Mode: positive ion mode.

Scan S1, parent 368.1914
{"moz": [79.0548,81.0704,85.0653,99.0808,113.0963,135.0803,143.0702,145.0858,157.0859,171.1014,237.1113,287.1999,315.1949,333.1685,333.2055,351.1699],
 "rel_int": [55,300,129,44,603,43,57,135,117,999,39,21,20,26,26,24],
 "assignment": ["C6H7+","C6H9+","C5H9O+","C6H11O+","C7H13O+","C9H11O+","C7H11O3+","C7H13O3+","C8H13O3+","C9H15O3+ (loss of C6H15NO6)","","","","","",""]}
ID: C15H30NO9+; most likely C15H26O9 as [M+NH4]+. No structure assigned. Retention 8.2 min.
Structure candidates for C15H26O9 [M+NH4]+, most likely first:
  2,2-bis(ethoxycarbonyloxymethyl)butyl ethyl carbonate, CCOC(=O)OCC(CC)(COC(=O)OCC)COC(=O)OCC: 0.15
  not listed: 0.85

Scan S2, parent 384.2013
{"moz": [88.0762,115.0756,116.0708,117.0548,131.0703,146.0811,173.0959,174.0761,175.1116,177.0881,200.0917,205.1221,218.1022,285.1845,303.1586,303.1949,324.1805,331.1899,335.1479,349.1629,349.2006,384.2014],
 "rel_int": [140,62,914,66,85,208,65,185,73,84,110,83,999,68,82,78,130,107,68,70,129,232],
 "assignment": ["C4H10NO+","C6H11O2+","C5H10NO2+","C5H9O3+","C6H11O3+","C6H12NO3+","C12H13O+","C7H12NO4+","C12H15O+","","C9H14NO4+ (loss of C10H16O3)","C13H17O2+ (loss of C6H13NO5)","C9H16NO5+ (loss of C10H14O2)","","C18H23O4+ (loss of CH7NO3)","","C17H26NO5+ (loss of C2H4O2)","","","","","precursor"]}
ID: C19H30NO7+; most likely C19H29NO7 as [M+H]+. No structure assigned. Retention 8.2 min.

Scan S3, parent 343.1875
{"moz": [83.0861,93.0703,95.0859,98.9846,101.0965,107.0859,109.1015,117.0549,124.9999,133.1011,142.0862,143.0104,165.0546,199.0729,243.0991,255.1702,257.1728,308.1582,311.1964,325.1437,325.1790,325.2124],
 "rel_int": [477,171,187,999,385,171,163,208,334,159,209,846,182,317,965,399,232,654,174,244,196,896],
 "assignment": ["C6H11+","C7H9+","C7H11+","H4O4P+","C6H13O+","C8H11+","C8H13+","C5H9O3+","C2H6O4P+","C10H13+","","C2H8O5P+","C9H9O3+ (loss of C5H23O4P)","C6H16O5P+ (loss of C8H16O2)","C8H20O6P+ (loss of C6H12O)","","","","","","",""]}
ID: [M+H]+ of C14H31O7P; a weak lead is bis(2-butoxyethyl) 2-hydroxyethyl phosphate, CCCCOCCOP(=O)(OCCO)OCCOCCCC or something close to it. Retention 8.2 min.
Structure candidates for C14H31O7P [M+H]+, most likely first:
  bis(2-butoxyethyl) 2-hydroxyethyl phosphate, CCCCOCCOP(=O)(OCCO)OCCOCCCC: 0.22
  not listed: 0.78

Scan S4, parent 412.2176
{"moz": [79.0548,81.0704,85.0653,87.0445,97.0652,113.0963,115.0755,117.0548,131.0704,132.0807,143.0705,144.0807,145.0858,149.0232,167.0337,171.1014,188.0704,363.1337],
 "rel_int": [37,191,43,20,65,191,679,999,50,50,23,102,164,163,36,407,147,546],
 "assignment": ["","C6H9+","C5H9O+","","C6H9O+","C7H13O+","C6H11O2+","C5H9O3+","C6H11O3+","","","","C7H13O3+","C8H5O3+","","C9H15O3+","C11H10NO2+",""]}
ID: C17H34NO10+; most likely C17H30O10 as [M+NH4]+. No structure assigned. A better scan would help confirm this. Retention 8.3 min.

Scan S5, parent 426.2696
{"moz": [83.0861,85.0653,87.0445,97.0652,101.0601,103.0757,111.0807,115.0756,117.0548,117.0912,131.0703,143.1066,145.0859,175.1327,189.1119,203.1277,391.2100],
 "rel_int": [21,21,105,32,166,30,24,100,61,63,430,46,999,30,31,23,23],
 "assignment": ["","","C4H7O2+","","C5H9O2+","","","C6H11O2+","C5H9O3+","C6H13O2+","C6H11O3+","C8H15O2+","C7H13O3+","","","",""]}
ID: C19H40NO9+; most likely C19H36O9 as [M+NH4]+. No structure assigned. Retention 8.1 min.

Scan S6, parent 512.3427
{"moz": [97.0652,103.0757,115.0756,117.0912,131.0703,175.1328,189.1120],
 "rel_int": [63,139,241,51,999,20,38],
 "assignment": ["C6H9O+","C5H11O2+","C6H11O2+","C6H13O2+","C6H11O3+","",""]}
ID: Best ion formula, uncertain: C24H50NO10+. Retention 8.2 min.

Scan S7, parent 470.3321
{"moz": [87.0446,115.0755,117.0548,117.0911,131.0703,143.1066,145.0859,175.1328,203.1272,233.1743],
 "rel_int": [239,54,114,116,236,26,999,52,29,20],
 "assignment": ["C4H7O2+","C6H11O2+","C5H9O3+","C6H13O2+","C6H11O3+","","C7H13O3+","C9H19O3+","",""]}
ID: C22H48NO9+; most likely C22H44O9 as [M+NH4]+. No structure assigned. Retention 8.2 min.

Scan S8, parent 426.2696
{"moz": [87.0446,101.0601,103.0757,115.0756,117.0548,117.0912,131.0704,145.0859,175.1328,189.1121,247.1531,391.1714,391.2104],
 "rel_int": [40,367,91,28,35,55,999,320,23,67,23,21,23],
 "assignment": ["C4H7O2+","C5H9O2+","C5H11O2+","","","C6H13O2+","C6H11O3+","C7H13O3+","","C9H17O4+","","",""]}
ID: C19H40NO9+; most likely C19H36O9 as [M+NH4]+. No structure assigned. Retention 8.0 min.

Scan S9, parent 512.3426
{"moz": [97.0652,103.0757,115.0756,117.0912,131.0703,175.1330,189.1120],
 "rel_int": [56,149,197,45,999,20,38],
 "assignment": ["C6H9O+","C5H11O2+","C6H11O2+","C6H13O2+","C6H11O3+","",""]}
ID: Best ion formula, uncertain: C24H50NO10+. Retention 8.1 min.

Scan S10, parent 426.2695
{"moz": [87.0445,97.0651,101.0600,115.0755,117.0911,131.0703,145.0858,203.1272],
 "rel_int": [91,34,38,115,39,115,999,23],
 "assignment": ["C4H7O2+","","","C6H11O2+","","C6H11O3+","C7H13O3+",""]}
ID: C19H40NO9+; most likely C19H36O9 as [M+NH4]+. No structure assigned. Retention 8.2 min.

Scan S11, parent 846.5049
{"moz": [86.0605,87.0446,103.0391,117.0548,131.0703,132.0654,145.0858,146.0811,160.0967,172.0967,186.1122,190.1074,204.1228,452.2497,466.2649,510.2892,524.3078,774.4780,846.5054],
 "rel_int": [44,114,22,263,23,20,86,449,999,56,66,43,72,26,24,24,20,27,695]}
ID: By mass alone: 172.0967 C8H14NO3+, 160.0967 C7H14NO3+, 146.0811 C6H12NO3+, 145.0858 C7H13O3+, 117.0548 C5H9O3+, 87.0446 C4H7O2+. No confident formula. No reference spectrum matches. Retention 8.2 min.

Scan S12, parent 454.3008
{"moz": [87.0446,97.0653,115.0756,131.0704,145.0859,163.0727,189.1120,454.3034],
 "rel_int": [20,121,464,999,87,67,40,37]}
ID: Candidate ion formulas, none certain: C21H44NO9+ 0.79. If right, neutral C21H40O9, [M+NH4]+. Assuming C21H44NO9+: fragments: 145.0859 C7H13O3+, 131.0704 C6H11O3+, 115.0756 C6H11O2+, 97.0653 C6H9O+. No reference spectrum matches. Retention 8.0 min.

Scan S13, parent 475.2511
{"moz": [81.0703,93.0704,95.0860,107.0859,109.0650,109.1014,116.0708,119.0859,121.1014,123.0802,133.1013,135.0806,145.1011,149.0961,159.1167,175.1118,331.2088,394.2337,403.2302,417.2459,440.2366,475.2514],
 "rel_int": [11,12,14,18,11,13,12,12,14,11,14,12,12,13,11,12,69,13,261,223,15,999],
 "assignment": ["C6H9+","C7H9+","C7H11+","C8H11+","C7H9O+","C8H13+","","C9H11+","C9H13+","C8H11O+","C10H13+","C9H11O+","C11H13+","C10H13O+","C12H15+","C12H15O+","C15H32NaO6+ (loss of C6H8O4)","","C18H36NaO8+ (loss of C3H4O2)","C19H38NaO8+ (loss of C2H2O2)","","precursor"]}
ID: C21H40NaO10+; most likely C21H40O10 as [M+Na]+. No structure assigned. A better scan would help confirm this. Retention 8.1 min.

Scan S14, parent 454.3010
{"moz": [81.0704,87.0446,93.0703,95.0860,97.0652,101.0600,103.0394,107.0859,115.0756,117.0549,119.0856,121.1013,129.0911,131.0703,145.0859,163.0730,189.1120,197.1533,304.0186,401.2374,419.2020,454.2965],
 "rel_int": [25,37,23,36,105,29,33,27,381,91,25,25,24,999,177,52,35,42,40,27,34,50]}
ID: Candidate ion formulas, none certain: C21H44NO9+ 0.83. If right, neutral C21H40O9, [M+NH4]+. Assuming C21H44NO9+: fragments: 197.1533 C12H21O2+, 145.0859 C7H13O3+, 131.0703 C6H11O3+, 117.0549 C5H9O3+, 115.0756 C6H11O2+, 97.0652 C6H9O+. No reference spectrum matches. Retention 8.2 min.

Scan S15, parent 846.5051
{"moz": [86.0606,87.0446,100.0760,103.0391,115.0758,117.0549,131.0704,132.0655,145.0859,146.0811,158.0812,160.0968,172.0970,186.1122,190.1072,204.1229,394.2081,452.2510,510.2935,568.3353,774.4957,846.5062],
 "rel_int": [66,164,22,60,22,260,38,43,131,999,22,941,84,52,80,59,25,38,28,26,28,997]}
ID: By mass alone: 172.0970 C8H14NO3+, 160.0968 C7H14NO3+, 146.0811 C6H12NO3+, 145.0859 C7H13O3+, 117.0549 C5H9O3+, 103.0391 C4H7O3+, 86.0606 C4H8NO+. No confident formula. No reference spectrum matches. Retention 8.3 min.

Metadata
Source given for the study: environmental samples
Mass spectrometer: Q Exactive
Preparation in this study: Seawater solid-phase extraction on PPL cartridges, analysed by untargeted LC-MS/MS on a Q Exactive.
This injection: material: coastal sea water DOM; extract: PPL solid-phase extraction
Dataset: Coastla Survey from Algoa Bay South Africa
